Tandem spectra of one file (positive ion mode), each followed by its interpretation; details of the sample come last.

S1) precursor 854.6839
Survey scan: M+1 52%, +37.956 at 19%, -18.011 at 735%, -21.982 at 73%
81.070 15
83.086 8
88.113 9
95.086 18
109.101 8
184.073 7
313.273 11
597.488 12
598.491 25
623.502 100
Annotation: Fragments with one fitting formula: 109.101 C8H13+, 95.086 C7H11+, 88.113 C5H14N+, 83.086 C6H11+, 81.070 C6H9+. Eluted at 13.9 min. CE 25.

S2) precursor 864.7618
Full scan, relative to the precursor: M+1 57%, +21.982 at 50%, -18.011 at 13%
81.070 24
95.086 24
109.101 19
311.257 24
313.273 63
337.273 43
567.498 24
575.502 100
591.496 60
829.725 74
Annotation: Ion formula probably C53H102NO7+. Eluted at 13.9 min. CE 25.

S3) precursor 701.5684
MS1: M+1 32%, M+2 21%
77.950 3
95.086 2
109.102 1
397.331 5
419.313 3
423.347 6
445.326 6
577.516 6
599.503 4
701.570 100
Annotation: Composition C42H78NaO6+; not identified further. Likely class: Glycerolipids. Another ion of the same compound would help confirm this. Estimated probability 0.96. Eluted at 14.0 min. CE 25.
Peak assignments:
- m/z 95.086 C7H11+
- m/z 109.102 C8H13+
- m/z 397.331 C24H45O4+
- m/z 419.313 C24H44NaO4+
- m/z 577.516 C35H70NaO4+ (loss of C7H8O2)
- m/z 701.570 precursor

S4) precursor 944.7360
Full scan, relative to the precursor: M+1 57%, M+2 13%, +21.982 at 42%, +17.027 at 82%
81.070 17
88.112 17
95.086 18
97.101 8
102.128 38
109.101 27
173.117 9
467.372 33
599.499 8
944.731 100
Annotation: Fragments with one fitting formula: 109.101 C8H13+, 102.128 C6H16N+, 97.101 C7H13+, 95.086 C7H11+, 88.112 C5H14N+, 81.070 C6H9+. Eluted at 14.0 min. CE 25.

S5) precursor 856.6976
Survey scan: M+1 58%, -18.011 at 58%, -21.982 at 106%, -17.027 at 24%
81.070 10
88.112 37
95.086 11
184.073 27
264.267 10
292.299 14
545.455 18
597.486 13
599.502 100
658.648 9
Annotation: Fragments with one fitting formula: 95.086 C7H11+, 88.112 C5H14N+, 81.070 C6H9+. Eluted at 14.1 min. CE 25.

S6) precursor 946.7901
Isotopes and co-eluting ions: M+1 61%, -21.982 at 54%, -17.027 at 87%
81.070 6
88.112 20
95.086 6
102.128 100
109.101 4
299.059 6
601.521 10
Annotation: Fragments with one fitting formula: 102.128 C6H16N+, 95.086 C7H11+, 88.112 C5H14N+, 81.070 C6H9+. Eluted at 14.2 min. CE 25.

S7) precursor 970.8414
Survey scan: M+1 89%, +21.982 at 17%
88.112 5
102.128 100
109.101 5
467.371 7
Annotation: Fragments with one fitting formula: 102.128 C6H16N+, 88.112 C5H14N+. Eluted at 14.2 min. CE 25.

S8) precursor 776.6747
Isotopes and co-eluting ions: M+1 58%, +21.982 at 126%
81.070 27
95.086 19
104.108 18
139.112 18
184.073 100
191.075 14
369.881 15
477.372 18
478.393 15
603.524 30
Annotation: Fragments with one fitting formula: 139.112 C9H15O+, 104.108 C5H14NO+, 95.086 C7H11+, 81.070 C6H9+. Possible markers: 104.108 (choline). Eluted at 14.2 min. CE 25.

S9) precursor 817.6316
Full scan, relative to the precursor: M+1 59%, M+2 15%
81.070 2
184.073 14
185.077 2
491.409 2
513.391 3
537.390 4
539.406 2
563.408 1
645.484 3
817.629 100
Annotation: Fragments with one fitting formula: 81.070 C6H9+. Eluted at 14.2 min. CE 25.

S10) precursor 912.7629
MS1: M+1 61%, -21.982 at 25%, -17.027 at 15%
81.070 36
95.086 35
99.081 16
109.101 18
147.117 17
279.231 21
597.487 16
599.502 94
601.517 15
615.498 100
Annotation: Ion formula probably C57H102NO7+. Eluted at 14.3 min. CE 25.
Peak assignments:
- m/z 81.070 C6H9+
- m/z 95.086 C7H11+
- m/z 99.081 C6H11O+
- m/z 109.101 C8H13+
- m/z 147.117 C11H15+
- m/z 279.231 C18H31O2+
- m/z 597.487 C39H65O4+
- m/z 599.502 C39H67O4+
- m/z 601.517 C39H69O4+
- m/z 615.498 C39H67O5+

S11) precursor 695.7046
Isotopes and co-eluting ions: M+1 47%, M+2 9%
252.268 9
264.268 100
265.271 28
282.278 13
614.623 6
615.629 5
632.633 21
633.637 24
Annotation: Ion C44H91N2O3+, likely [M+NH4]+ of C44H87NO3; structure open. Estimated probability 0.76. Eluted at 14.3 min. CE 25.
Peak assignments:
- m/z 252.268 C17H34N+
- m/z 264.268 C18H34N+
- m/z 282.278 C18H36NO+
- m/z 614.623 C42H80NO+ (loss of C2H11NO2)
- m/z 632.633 C42H82NO2+ (loss of C2H9NO)

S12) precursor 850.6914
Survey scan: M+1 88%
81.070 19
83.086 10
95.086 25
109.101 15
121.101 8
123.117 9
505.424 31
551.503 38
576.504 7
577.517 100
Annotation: Ion formula probably C54H92NO6+. Estimated probability 0.75. Eluted at 14.3 min. CE 25.
Peak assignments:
- m/z 81.070 C6H9+
- m/z 83.086 C6H11+
- m/z 95.086 C7H11+
- m/z 109.101 C8H13+
- m/z 121.101 C9H13+
- m/z 123.117 C9H15+
- m/z 505.424 C32H57O4+
- m/z 551.503 C35H67O4+

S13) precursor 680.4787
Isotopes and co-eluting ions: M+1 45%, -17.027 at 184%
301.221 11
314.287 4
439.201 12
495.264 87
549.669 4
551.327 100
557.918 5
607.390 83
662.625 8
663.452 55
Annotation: Composition C42H67NO4P+; not identified further. Eluted at 14.5 min. CE 25.

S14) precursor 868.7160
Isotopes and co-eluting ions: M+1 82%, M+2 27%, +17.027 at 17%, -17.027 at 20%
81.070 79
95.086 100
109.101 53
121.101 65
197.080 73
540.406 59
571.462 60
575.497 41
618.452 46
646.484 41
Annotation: Fragments with one fitting formula: 121.101 C9H13+, 109.101 C8H13+, 95.086 C7H11+, 81.070 C6H9+. Eluted at 14.5 min. CE 25.

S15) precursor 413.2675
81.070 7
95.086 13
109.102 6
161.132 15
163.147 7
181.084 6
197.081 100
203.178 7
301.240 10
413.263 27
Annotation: Ion formula probably C26H37O4+. Estimated probability 0.76. Eluted at 14.6 min. CE 25.
Peak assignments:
- m/z 81.070 C6H9+
- m/z 95.086 C7H11+
- m/z 109.102 C8H13+
- m/z 197.081 C10H13O4+

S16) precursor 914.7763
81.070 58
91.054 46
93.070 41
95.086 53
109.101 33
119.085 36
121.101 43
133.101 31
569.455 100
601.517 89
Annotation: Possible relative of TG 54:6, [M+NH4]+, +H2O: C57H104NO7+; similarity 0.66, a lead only. Fragments with one fitting formula: 133.101 C10H13+, 121.101 C9H13+, 119.085 C9H11+, 109.101 C8H13+, 95.086 C7H11+, 93.070 C7H9+, 91.054 C7H7+, 81.070 C6H9+. Possible markers: 91.054 (benzyl or tropylium). The spectrum may be mixed. Eluted at 14.6 min. CE 25.

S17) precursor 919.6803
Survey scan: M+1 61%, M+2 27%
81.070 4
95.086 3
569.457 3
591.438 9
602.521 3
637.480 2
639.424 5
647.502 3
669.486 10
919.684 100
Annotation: Ion formula probably C59H92NaO6+. Eluted at 14.7 min. CE 25.
Peak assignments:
- m/z 81.070 C6H9+
- m/z 95.086 C7H11+
- m/z 591.438 C37H60NaO4+
- m/z 637.480 C39H66NaO5+
- m/z 669.486 C43H66NaO4+
- m/z 919.684 precursor

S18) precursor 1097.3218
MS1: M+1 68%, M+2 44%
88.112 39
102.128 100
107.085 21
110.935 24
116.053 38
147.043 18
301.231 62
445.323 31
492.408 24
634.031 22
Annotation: Fragments with one fitting formula: 107.085 C8H11+, 102.128 C6H16N+, 88.112 C5H14N+. Eluted at 14.8 min. CE 25.

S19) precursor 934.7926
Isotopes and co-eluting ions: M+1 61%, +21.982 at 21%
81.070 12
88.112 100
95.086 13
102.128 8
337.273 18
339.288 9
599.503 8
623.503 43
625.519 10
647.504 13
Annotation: Ion formula probably C57H106NO8+. What was isolated is the M+2 isotope of that ion. Estimated probability 0.52. Eluted at 14.8 min. CE 25.

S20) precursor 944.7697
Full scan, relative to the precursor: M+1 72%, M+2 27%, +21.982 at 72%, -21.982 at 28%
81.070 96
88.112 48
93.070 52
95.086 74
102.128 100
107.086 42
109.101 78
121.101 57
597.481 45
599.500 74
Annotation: Fragments with one fitting formula: 121.101 C9H13+, 109.101 C8H13+, 107.086 C8H11+, 102.128 C6H16N+, 95.086 C7H11+, 93.070 C7H9+, 88.112 C5H14N+, 81.070 C6H9+. Eluted at 14.8 min. CE 25.

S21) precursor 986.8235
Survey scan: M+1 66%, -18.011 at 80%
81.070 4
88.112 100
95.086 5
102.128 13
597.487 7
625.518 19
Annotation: Fragments with one fitting formula: 102.128 C6H16N+, 95.086 C7H11+, 88.112 C5H14N+. Eluted at 14.9 min. CE 25.

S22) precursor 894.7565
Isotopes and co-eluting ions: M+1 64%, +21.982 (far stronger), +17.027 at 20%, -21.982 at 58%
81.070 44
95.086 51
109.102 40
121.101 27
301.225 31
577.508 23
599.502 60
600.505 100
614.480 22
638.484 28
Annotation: Composition C57H100NO6+; not identified further. Likely class: Glycerolipids. This scan alone may not settle the call. Estimated probability 0.92. Eluted at 14.9 min. CE 25.
Peak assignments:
- m/z 81.070 C6H9+
- m/z 95.086 C7H11+
- m/z 109.102 C8H13+
- m/z 121.101 C9H13+
- m/z 577.508 C36H67NO4+•
- m/z 599.502 C39H67O4+
- m/z 614.480 C38H64NO5+

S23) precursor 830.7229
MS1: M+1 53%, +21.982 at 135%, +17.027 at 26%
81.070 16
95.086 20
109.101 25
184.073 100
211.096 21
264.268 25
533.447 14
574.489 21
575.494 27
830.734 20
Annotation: Fragments with one fitting formula: 109.101 C8H13+, 95.086 C7H11+, 81.070 C6H9+. Eluted at 14.9 min. CE 25.

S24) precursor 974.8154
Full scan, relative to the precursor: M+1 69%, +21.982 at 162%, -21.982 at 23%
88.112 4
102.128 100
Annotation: Ion formula probably C63H108NO6+. Likely class: Glycerolipids. Estimated probability 0.83. Eluted at 14.9 min. CE 25.

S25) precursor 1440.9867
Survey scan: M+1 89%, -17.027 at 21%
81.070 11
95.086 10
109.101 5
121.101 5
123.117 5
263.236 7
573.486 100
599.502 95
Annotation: Ion formula probably C79H144NO17P2+. Much of the strong signal is not assigned to this ion. Eluted at 14.9 min. CE 25.

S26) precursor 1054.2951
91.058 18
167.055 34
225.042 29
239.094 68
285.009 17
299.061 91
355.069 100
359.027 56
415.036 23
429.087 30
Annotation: Likely siloxane background ion. Estimated probability 0.95. Eluted at 15.0 min. CE 25.

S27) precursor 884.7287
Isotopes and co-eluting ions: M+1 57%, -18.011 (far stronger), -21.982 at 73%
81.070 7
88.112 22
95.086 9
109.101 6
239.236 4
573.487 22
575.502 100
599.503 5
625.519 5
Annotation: Ion formula probably C53H99NNaO7+. Another ion of the same compound would help confirm this. Estimated probability 0.89. Eluted at 15.0 min. CE 25.
Peak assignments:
- m/z 81.070 C6H9+
- m/z 88.112 C5H14N+
- m/z 95.086 C7H11+
- m/z 109.101 C8H13+
- m/z 625.519 C39H70NaO4+

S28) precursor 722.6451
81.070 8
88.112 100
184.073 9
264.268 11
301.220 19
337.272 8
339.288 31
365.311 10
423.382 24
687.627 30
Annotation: Fragments with one fitting formula: 88.112 C5H14N+, 81.070 C6H9+. Eluted at 15.0 min. CE 25.

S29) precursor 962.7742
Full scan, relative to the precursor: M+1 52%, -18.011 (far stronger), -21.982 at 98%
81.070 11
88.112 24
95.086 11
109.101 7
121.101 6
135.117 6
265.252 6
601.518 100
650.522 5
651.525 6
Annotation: Ion formula probably C61H104NO7+. Another ion of the same compound would help confirm this. Estimated probability 0.51. Eluted at 15.1 min. CE 25.
Peak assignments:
- m/z 81.070 C6H9+
- m/z 88.112 C5H14N+
- m/z 95.086 C7H11+
- m/z 109.101 C8H13+
- m/z 121.101 C9H13+
- m/z 135.117 C10H15+
- m/z 265.252 C18H33O+
- m/z 601.518 C39H69O4+

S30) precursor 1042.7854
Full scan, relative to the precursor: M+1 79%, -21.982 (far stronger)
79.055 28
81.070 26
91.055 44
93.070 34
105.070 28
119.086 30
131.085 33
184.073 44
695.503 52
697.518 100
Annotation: Fragments with one fitting formula: 131.085 C10H11+, 119.086 C9H11+, 105.070 C8H9+, 93.070 C7H9+, 91.055 C7H7+, 81.070 C6H9+, 79.055 C6H7+. Possible markers: 91.055 (benzyl or tropylium). Eluted at 15.1 min. CE 25.

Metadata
Mass spectrometer: Thermo Q Exactive Plus Orbitrap
Method: positive mode, reversed phase C18
Run type: pooled QC
Run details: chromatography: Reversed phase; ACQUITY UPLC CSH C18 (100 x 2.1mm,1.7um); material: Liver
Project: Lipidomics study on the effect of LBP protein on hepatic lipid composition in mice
